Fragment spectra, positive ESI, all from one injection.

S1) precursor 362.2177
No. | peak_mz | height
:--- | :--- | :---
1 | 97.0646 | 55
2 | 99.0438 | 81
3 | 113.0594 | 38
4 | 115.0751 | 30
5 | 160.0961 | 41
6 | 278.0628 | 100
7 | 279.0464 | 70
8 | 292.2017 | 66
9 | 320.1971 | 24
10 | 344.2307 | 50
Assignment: Best ion formula, uncertain: C17H32NO7+. This scan alone may not settle the call. tR 392 s.

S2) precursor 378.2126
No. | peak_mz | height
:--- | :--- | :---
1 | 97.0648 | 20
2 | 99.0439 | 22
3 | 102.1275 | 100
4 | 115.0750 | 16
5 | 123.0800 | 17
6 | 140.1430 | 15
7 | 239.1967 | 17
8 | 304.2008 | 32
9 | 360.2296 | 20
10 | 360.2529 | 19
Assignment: Fragments with one fitting formula: 140.1430 C9H18N+, 102.1275 C6H16N+. tR 398 s.

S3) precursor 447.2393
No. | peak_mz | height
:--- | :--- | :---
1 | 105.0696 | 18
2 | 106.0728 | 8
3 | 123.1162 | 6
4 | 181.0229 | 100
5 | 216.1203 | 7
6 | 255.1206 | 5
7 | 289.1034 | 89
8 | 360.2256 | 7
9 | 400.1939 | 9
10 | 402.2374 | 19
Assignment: Fragments with one fitting formula: 123.1162 C9H15+, 105.0696 C8H9+. tR 399 s.

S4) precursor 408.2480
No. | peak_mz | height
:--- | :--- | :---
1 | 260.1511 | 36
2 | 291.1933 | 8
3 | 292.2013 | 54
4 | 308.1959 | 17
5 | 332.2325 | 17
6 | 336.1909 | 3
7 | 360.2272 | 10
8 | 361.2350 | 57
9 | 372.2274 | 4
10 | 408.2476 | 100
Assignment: Best ion formula, uncertain: C21H34N3O5+. Confidence 0.51. tR 401 s.
Peak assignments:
- 408.2476 C21H34N3O5+ precursor
- 372.2274 C21H30N3O3+ loss of 2 H2O
- 361.2350 C20H31N3O3+•
- 360.2272 C20H30N3O3+ loss of CH4O2
- 336.1909 C17H26N3O4+ loss of C4H8O
- 332.2325 C19H30N3O2+ loss of C2H4O3
- 308.1959 C16H26N3O3+
- 292.2013 C16H26N3O2+
- 260.1511 C15H20N2O2+•

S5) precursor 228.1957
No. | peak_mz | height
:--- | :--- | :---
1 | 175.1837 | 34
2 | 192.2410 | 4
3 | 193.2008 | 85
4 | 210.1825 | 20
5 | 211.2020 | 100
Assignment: Composition C13H26NO2+; not identified further. This scan alone may not settle the call. Much of the strong signal is not assigned to this ion. tR 405 s.

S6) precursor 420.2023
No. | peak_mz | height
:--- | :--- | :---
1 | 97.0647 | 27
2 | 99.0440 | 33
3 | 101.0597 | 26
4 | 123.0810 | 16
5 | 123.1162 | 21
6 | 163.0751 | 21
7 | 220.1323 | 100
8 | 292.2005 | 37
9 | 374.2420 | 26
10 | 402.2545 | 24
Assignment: Ranked ion formulas (unconfirmed): C23H31KN3O2+ 0.54; C22H30NO7+ 0.19. The first would be C23H31N3O2 as [M+K]+. Assuming C23H31KN3O2+: peaks explained: 292.2005 C16H26N3O2+, 220.1323 C13H18NO2+, 163.0751 C10H11O2+, 123.1162 C9H15+, 123.0810 C8H11O+, 101.0597 C5H9O2+, 99.0440 C5H7O2+, 97.0647 C6H9O+. tR 406 s.

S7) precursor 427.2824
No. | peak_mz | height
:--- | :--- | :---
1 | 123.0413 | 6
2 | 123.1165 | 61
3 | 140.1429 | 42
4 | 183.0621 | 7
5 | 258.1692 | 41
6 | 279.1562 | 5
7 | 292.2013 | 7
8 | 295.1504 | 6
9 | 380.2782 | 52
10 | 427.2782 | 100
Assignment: Fragments with one fitting formula: 140.1429 C9H18N+, 123.1165 C9H15+. tR 411 s.

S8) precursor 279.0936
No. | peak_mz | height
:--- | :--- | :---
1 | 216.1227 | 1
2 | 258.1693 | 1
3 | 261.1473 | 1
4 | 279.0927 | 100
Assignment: Best ion formula, uncertain: C18H16OP+. This scan alone may not settle the call. tR 413 s.

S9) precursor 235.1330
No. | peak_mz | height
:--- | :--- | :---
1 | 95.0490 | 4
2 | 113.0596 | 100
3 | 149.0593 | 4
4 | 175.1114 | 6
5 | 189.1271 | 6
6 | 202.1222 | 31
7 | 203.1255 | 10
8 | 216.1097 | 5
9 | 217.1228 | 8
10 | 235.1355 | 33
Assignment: C14H19O3+; most likely C14H18O3 as [M+H]+. No structure assigned. Confidence 0.88. tR 414 s.
Peak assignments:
- 217.1228 C14H17O2+ loss of H2O
- 189.1271 C13H17O+ loss of CH2O2
- 175.1114 C12H15O+ loss of C2H4O2
- 149.0593 C9H9O2+ loss of C5H10O
- 113.0596 C6H9O2+
- 95.0490 C6H7O+

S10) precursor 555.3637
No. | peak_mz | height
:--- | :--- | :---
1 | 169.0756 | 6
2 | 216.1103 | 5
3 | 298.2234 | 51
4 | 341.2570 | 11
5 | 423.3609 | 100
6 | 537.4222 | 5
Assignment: Best ion formula, uncertain: C29H51N2O8+. This scan alone may not settle the call. tR 420 s.

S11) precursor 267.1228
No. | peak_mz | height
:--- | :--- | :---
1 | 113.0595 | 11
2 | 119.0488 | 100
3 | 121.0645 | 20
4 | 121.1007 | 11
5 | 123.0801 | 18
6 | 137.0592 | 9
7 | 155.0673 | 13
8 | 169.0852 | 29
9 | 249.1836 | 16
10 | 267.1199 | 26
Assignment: Best ion formula, uncertain: C14H19O5+. Confidence 0.59. tR 421 s.
Peak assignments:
- 267.1199 C14H19O5+ precursor
- 169.0852 C9H13O3+ loss of C5H6O2
- 137.0592 C8H9O2+
- 123.0801 C8H11O+
- 121.1007 C9H13+
- 121.0645 C8H9O+
- 119.0488 C8H7O+
- 113.0595 C6H9O2+

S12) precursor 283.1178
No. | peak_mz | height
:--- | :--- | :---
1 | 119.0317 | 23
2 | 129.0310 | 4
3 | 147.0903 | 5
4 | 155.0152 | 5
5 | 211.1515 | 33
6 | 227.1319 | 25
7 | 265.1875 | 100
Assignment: Best ion formula, uncertain: C14H19O6+. This scan alone may not settle the call. Much of the strong signal is not assigned to this ion. tR 426 s.

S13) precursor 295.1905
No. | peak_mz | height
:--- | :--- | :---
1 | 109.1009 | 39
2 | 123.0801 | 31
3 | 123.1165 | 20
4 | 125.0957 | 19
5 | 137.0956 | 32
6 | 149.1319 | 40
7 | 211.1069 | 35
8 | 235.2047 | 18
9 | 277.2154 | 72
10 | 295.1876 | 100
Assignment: Composition C17H27O4+; not identified further. Confidence 0.98. tR 426 s.
Peak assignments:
- 295.1876 C17H27O4+ precursor
- 149.1319 C11H17+
- 137.0956 C9H13O+
- 125.0957 C8H13O+
- 123.1165 C9H15+
- 123.0801 C8H11O+
- 109.1009 C8H13+

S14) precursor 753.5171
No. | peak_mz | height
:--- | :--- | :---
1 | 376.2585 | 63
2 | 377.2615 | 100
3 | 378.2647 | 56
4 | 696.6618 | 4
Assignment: Possibly a dimer of the ion at 377.2615. Ranked ion formulas (unconfirmed): C41H74N2O8P+ 0.11. tR 461 s.

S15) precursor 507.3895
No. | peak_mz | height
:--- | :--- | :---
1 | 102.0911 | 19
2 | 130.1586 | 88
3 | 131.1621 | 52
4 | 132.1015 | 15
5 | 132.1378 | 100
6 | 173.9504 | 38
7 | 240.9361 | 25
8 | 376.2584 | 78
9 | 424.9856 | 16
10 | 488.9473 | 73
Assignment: Fragments with one fitting formula: 132.1378 C7H18NO+, 130.1586 C8H20N+. tR 472 s.

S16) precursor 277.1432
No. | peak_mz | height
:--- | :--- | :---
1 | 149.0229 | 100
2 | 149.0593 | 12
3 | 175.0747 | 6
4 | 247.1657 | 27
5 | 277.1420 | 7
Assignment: C16H21O4+; most likely C16H20O4 as [M+H]+. No structure assigned. Confidence 0.74. tR 477 s.
Peak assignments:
- 277.1420 C16H21O4+ precursor
- 175.0747 C11H11O2+
- 149.0593 C9H9O2+
- 149.0229 C8H5O3+

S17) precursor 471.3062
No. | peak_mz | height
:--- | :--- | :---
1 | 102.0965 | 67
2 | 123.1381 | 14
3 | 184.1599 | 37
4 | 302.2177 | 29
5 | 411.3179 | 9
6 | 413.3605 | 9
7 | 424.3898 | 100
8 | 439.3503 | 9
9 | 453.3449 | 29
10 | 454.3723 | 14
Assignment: Best ion formula, uncertain: C24H43N2O7+. This scan alone may not settle the call. Much of the strong signal is not assigned to this ion. tR 500 s.

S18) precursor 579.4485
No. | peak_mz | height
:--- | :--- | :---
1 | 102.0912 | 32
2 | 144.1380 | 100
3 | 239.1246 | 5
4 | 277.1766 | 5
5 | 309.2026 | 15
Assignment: Ranked ion formulas (unconfirmed): C30H64N2O6P+ 0.34. tR 503 s.

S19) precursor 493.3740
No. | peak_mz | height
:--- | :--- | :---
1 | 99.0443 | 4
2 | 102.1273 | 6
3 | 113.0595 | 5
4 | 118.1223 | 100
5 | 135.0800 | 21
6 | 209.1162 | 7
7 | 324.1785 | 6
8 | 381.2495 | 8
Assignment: Fragments with one fitting formula: 118.1223 C6H16NO+, 102.1273 C6H16N+. tR 505 s.

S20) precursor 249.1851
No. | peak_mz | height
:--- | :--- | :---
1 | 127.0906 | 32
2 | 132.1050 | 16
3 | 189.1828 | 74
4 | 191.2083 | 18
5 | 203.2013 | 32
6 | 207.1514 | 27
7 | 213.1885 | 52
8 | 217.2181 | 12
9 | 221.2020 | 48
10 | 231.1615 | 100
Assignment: Best ion formula, uncertain: C16H25O2+. This scan alone may not settle the call. Much of the strong signal is not assigned to this ion. tR 510 s.

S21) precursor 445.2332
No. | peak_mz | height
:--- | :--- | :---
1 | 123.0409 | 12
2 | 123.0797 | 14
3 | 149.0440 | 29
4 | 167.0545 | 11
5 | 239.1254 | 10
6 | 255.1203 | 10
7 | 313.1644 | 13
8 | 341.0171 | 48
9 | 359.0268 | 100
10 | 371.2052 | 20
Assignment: Likely siloxane background ion. This scan alone may not settle the call. Confidence 0.93. tR 517 s.

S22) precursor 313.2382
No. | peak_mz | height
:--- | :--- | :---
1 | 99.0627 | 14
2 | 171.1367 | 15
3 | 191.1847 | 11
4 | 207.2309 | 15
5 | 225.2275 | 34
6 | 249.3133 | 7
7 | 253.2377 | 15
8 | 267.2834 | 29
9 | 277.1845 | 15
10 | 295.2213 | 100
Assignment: Best ion formula, uncertain: C18H33O4+. This scan alone may not settle the call. Much of the strong signal is not assigned to this ion. tR 528 s.

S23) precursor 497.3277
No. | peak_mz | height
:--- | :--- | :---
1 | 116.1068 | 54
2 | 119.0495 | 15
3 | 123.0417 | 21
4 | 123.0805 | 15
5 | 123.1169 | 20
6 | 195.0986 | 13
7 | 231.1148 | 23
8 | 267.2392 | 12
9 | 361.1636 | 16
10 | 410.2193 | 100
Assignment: Fragments with one fitting formula: 123.1169 C9H15+. tR 530 s.

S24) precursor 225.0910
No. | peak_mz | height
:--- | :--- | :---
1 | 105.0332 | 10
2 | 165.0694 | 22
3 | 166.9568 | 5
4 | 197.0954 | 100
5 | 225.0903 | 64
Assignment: [M+H-H2O]+ of C15H14O3; a weak lead is methyl 2-hydroxy-2,2-diphenylacetate, COC(=O)C(O)(c1ccccc1)c1ccccc1 or something close to it. Confidence 0.52. tR 549 s.
Structure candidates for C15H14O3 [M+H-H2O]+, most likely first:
- methyl 2-hydroxy-2,2-diphenylacetate, COC(=O)C(O)(c1ccccc1)c1ccccc1 (0.50)
- none of these (0.50)
Peak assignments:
- 225.0903 C15H13O2+ precursor
- 197.0954 C14H13O+ loss of CO
- 165.0694 C13H9+ loss of C2H4O2
- 105.0332 C7H5O+

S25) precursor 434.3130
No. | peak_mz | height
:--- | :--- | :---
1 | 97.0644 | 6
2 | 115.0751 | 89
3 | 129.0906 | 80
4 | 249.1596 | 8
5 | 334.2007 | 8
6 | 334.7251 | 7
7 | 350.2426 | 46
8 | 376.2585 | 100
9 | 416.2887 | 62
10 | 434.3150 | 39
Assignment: Not annotated. tR 551 s.

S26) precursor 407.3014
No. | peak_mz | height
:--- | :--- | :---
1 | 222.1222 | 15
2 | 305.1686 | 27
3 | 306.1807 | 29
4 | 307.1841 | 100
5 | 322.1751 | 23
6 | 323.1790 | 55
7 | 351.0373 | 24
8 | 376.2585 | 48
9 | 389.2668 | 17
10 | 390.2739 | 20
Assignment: Precursor loses NH3 to 390.2739, CH5N to 376.2585. tR 555 s.

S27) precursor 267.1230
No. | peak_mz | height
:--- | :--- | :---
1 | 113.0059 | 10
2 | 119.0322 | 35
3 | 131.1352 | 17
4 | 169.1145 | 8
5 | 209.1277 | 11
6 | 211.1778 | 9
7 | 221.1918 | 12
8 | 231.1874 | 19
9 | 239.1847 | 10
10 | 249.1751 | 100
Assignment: Best ion formula, uncertain: C14H19O5+. This scan alone may not settle the call. Much of the strong signal is not assigned to this ion. tR 558 s.

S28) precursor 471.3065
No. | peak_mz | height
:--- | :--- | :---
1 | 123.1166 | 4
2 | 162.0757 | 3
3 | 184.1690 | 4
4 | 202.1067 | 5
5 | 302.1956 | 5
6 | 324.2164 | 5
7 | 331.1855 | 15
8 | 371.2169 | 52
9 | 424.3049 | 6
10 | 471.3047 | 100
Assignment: Best ion formula, uncertain: C24H43N2O7+. Confidence 0.78. tR 561 s.
Peak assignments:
- 471.3047 C24H43N2O7+ precursor
- 371.2169 C18H31N2O6+
- 331.1855 C15H27N2O6+
- 324.2164 C18H30NO4+
- 302.1956 C15H28NO5+
- 202.1067 C9H16NO4+
- 184.1690 C11H22NO+
- 162.0757 C6H12NO4+
- 123.1166 C9H15+

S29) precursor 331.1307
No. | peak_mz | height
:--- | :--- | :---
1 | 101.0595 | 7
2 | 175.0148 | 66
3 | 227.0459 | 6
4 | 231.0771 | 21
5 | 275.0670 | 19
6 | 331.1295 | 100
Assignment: Best ion formula, uncertain: C15H24O6P+. Confidence 0.50. tR 568 s.
Structure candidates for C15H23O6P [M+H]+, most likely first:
- CCCCOP(=O)(OCC1(CO)COC1)Oc1ccccc1 (in silico) (0.15)
- none of these (0.85)
Peak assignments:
- 331.1295 C15H24O6P+ precursor
- 275.0670 C11H16O6P+ loss of C4H8
- 231.0771 C10H16O4P+
- 227.0459 C10H12O4P+
- 175.0148 C6H8O4P+
- 101.0595 C5H9O2+

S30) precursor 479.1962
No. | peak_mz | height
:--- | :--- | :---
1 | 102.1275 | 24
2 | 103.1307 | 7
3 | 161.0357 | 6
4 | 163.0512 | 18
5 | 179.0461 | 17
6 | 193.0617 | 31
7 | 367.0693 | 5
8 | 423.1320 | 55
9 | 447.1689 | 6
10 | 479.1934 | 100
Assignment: Best ion formula, uncertain: C21H37O8P2+. Confidence 0.63. tR 571 s.
Peak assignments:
- 479.1934 C21H37O8P2+ precursor
- 447.1689 C20H33O7P2+ loss of CH4O
- 423.1320 C17H29O8P2+ loss of C4H8
- 367.0693 C13H21O8P2+
- 193.0617 C7H14O4P+
- 179.0461 C6H12O4P+
- 163.0512 C6H12O3P+
- 161.0357 C6H10O3P+

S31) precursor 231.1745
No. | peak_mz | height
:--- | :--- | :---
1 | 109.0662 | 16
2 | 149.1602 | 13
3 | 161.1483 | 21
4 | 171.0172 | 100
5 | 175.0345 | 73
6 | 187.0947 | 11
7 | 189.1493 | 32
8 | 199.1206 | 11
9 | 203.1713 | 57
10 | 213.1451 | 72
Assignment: Composition C16H23O+; not identified further. This scan alone may not settle the call. Much of the strong signal is not assigned to this ion. tR 575 s.

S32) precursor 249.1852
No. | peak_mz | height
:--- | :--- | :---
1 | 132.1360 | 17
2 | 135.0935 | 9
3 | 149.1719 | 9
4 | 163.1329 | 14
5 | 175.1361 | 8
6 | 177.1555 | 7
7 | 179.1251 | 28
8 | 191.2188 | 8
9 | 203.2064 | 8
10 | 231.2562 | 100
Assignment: Best ion formula, uncertain: C16H25O2+. This scan alone may not settle the call. Much of the strong signal is not assigned to this ion. tR 578 s.

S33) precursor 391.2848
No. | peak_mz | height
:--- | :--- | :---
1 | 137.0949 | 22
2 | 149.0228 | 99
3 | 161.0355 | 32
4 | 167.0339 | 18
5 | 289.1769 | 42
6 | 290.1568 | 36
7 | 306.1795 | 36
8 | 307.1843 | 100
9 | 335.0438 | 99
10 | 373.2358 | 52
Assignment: Composition C24H39O4+; not identified further. This scan alone may not settle the call. tR 579 s.

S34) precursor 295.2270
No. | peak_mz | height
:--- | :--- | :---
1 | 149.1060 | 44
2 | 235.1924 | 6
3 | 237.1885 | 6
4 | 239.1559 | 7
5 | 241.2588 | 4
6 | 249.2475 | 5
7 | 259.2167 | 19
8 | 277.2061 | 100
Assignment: Composition C18H31O3+; not identified further. This scan alone may not settle the call. Much of the strong signal is not assigned to this ion. tR 581 s.

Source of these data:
Sample origin: Homo sapiens
Acquired on: LTQ Orbitrap Velos
This injection: time: 48 h; material: primary lung fibroblasts; method: lipidomics LC-MS/MS, HSST3 column, positive mode; treatment: icMERS-CoV infection
Data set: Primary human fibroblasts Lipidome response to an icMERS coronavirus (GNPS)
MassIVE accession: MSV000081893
